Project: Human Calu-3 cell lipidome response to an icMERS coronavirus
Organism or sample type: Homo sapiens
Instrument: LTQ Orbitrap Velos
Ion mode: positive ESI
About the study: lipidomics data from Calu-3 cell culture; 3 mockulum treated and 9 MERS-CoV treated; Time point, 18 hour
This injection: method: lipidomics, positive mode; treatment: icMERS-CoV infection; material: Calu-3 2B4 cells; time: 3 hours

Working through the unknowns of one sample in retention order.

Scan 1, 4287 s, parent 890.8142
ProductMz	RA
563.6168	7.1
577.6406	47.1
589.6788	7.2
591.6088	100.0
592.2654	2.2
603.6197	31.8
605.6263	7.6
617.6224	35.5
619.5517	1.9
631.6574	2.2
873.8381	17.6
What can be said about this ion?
Tentative composition C56H108NO6+.
Fragment ions: 591.6088 C40H79O2+; 617.6224 C42H81O2+

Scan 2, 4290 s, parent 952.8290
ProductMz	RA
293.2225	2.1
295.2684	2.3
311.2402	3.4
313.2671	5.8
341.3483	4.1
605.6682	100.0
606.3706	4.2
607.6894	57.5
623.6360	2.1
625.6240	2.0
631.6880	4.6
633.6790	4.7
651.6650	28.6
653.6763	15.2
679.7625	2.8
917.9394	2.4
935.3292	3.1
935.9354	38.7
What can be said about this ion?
Tentative composition C61H110NO6+.

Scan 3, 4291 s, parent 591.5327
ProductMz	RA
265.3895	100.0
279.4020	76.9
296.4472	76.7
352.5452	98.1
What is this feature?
The ion is C38H71O4+. This scan alone may not settle the call.
